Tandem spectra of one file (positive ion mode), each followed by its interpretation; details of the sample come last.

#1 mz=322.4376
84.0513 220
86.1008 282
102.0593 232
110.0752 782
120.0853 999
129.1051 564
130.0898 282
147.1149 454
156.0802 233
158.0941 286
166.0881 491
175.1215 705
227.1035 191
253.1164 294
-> No formula scored well. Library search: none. RT 162 s.

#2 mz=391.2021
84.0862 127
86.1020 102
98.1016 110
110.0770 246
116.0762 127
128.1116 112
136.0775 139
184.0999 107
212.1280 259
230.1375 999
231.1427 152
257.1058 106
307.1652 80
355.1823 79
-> No formula scored well. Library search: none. RT 162 s.

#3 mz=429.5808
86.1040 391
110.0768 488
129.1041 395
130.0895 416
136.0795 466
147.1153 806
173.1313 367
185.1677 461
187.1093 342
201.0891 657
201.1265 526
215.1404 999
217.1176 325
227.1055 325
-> No formula scored well. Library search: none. RT 162 s.

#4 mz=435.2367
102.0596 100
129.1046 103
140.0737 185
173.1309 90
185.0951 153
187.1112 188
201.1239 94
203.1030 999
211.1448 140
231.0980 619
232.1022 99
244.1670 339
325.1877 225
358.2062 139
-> Probably not a sample metabolite as such: magnesium adduct ion, MgC15H38N3O8Na+. (p = 0.59). RT 163 s.

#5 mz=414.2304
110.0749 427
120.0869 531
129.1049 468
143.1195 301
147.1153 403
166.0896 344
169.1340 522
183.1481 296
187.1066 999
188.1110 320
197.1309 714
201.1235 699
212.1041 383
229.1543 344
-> Fragments with one fitting formula: 169.1340 C9H17N2O+. No formula scored well. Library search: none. RT 164 s.

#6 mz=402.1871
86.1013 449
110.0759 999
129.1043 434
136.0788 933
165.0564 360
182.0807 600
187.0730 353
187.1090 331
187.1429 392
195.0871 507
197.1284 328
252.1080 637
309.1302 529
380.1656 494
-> No formula scored well. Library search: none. RT 166 s.

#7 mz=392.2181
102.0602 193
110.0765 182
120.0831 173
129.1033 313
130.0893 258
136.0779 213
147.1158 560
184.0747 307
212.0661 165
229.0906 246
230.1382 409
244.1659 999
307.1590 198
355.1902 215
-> No formula scored well. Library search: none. RT 166 s.

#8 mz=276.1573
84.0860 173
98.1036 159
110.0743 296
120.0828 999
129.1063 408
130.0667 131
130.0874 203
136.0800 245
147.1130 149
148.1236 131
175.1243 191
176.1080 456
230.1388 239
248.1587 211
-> Fragments with one fitting formula: 147.1130 C6H15N2O2+. No formula scored well. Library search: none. RT 166 s.

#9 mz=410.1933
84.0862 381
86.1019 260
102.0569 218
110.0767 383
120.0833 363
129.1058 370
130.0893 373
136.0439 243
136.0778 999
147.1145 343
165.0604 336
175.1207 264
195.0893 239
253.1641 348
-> No formula scored well. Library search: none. RT 167 s.

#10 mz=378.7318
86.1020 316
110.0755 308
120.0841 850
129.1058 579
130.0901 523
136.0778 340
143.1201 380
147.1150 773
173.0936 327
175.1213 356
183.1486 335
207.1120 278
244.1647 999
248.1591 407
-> No formula scored well. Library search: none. RT 167 s.

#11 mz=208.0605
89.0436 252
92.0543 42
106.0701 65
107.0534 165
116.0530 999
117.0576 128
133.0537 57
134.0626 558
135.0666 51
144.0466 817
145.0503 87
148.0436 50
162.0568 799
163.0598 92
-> The ion is C10H10NO4+. Another ion of the same compound would help confirm this. Much of the strong signal is not assigned to this ion. RT 168 s.

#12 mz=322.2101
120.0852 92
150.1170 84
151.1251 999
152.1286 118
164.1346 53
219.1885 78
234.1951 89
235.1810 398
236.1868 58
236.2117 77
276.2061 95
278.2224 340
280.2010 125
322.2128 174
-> Precursor loses C2H2O to 280.2010, CO2 to 278.2224. No formula scored well. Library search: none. RT 169 s.

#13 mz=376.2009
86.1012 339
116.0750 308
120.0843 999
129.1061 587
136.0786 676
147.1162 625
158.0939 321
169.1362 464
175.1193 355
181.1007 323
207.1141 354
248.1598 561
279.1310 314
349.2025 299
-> Fragments with one fitting formula: 147.1162 C11H15+. No formula scored well. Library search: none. RT 169 s.

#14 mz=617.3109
86.0998 135
102.0608 203
114.0613 158
129.1047 189
130.0894 205
147.1144 651
201.1242 229 C9H17N2O3+
227.0696 179
243.0978 453 C10H15N2O5+
244.0993 139
245.0775 560
260.1946 487
358.1261 563 C14H20N3O8+
617.3124 999 precursor
-> C26H45N6O11+; most likely C26H44N6O11 as [M+H]+. No structure assigned. (p = 0.87). RT 169 s.

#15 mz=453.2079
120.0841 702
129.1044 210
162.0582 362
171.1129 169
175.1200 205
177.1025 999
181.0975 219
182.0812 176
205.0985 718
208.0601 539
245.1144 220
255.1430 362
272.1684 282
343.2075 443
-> Precursor loses C12H20O10 to 129.1044. No formula scored well. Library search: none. RT 170 s.

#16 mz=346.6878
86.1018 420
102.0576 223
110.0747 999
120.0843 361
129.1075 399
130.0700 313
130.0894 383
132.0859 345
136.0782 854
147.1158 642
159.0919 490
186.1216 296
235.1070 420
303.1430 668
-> No formula scored well. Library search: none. RT 170 s.

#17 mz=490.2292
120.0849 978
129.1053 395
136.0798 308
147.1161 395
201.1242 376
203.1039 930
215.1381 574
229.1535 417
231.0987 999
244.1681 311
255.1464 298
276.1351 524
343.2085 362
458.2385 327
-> No formula scored well. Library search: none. RT 172 s.

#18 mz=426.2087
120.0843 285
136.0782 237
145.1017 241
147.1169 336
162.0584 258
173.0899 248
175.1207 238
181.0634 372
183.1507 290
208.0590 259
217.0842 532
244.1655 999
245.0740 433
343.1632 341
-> Fragments with one fitting formula: 147.1169 C11H15+, 145.1017 C11H13+. No formula scored well. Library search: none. RT 172 s.

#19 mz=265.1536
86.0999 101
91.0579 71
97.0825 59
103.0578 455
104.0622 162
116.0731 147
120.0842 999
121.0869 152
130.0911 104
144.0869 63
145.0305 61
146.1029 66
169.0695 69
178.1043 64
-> The ion is C14H21N2O3+. Much of the strong signal is not assigned to this ion. RT 174 s.

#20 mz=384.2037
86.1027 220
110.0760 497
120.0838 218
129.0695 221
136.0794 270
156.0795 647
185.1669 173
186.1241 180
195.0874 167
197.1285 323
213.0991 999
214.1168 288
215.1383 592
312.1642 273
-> Fragments with one fitting formula: 129.0695 C10H9+. No formula scored well. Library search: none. RT 175 s.

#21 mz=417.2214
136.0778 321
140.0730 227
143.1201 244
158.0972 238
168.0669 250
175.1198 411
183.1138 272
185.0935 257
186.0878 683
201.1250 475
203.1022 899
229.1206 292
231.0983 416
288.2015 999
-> Fragments with one fitting formula: 158.0972 C11H12N+. No formula scored well. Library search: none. RT 176 s.

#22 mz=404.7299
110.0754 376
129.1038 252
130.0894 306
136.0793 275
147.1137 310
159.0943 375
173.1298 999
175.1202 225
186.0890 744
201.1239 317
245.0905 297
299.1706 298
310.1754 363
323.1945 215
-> No formula scored well. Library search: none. RT 178 s.

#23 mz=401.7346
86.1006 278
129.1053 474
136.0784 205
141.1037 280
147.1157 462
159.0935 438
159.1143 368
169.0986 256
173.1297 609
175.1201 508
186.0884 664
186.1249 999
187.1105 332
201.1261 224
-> No formula scored well. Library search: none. RT 179 s.

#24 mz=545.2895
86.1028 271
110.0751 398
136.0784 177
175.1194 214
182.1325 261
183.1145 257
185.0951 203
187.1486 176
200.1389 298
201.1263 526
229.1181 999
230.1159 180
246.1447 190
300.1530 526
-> No formula scored well. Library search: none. RT 179 s.

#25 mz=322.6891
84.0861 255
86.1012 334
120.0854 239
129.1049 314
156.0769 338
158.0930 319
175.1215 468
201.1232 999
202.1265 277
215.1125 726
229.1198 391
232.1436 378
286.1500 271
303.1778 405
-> No formula scored well. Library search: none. RT 180 s.

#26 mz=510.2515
129.1038 227
136.0770 245
143.1196 238
157.0645 301 C11H9O+
169.0965 221 C8H13N2O2+
175.0720 280 C6H11N2O4+
187.1085 291 C8H15N2O3+
203.0671 948
215.1374 248 C8H20N2NaO3+
258.1432 252 C9H21N3NaO4+
260.0882 999 C9H14N3O6+
261.0921 328
327.1644 377 C12H24N4NaO5+
373.1717 265
-> Tentative composition C21H37N5NaO8+. Another ion of the same compound would help confirm this. (p = 0.53). RT 180 s.

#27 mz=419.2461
110.0736 369
129.1050 373
136.0783 807
147.1174 377 C11H15+
161.0921 605 C6H13N2O3+
171.0772 818 C7H11N2O3+
173.1295 617 C8H17N2O2+
175.1197 335 C6H15N4O2+
187.0704 355
189.0877 805 C7H13N2O4+
201.1225 912
231.1710 999 C11H23N2O3+
242.1468 366
270.1440 813 C12H20N3O4+
-> C18H35N4O7+; most likely C18H34N4O7 as [M+H]+. No structure assigned. A better scan would help confirm this. (p = 0.79). RT 180 s.
Possible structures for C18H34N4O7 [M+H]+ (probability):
- CC(C)CC(NC(=O)C(NC(=O)C(NC(=O)C(N)CO)C(C)O)C(C)C)C(=O)O 0.16
- CCC(C)C(NC(=O)C(NC(=O)C(NC(=O)C(N)CO)C(C)O)C(C)C)C(=O)O (in silico) 0.03
- something else 0.81

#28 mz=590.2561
110.0758 999
129.1054 322
155.0836 325
199.0719 488
201.1245 362 C9H17N2O3+
217.0793 195
228.1301 231 C5H18N5O5+
229.1162 173 C8H15N5O3+•
270.1081 252 C11H16N3O5+
285.1337 239
303.1426 978 C10H19N6O5+
304.1495 164
425.1769 230 C17H25N6O7+
590.2584 308 precursor
-> C26H36N7O9+; most likely C26H35N7O9 as [M+H]+. No structure assigned. Class: Polypeptides. A better scan would help confirm this. (p = 0.88). RT 183 s.
Possible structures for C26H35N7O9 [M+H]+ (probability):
- CC(NC(=O)C(CO)NC(=O)C(N)CCC(=O)O)C(=O)NC(Cc1cnc[nH]1)C(=O)NC(Cc1ccccc1)C(=O)O (in silico) 0.17
- something else 0.83

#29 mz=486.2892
84.0847 41
86.1022 74
110.0757 56
129.1066 47
157.0997 176
157.1349 163
167.0853 63 C13H11+
169.1357 43
185.0929 168 C8H13N2O3+
185.1290 203 C9H17N2O2+
201.1224 43
215.1393 999 C10H19N2O3+
216.1436 101
302.1709 63 C13H24N3O5+
-> C22H40N5O7+; most likely C22H39N5O7 as [M+H]+. No structure assigned. A better scan would help confirm this. (p = 0.82). RT 184 s.

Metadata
Organism: Mus musculus
Instrument: maXis 4G
This injection: extract: methanol-water (7:3); material: caecum; treatment: glycocholic acid gavage
Data set: Bile acids gavage experiment
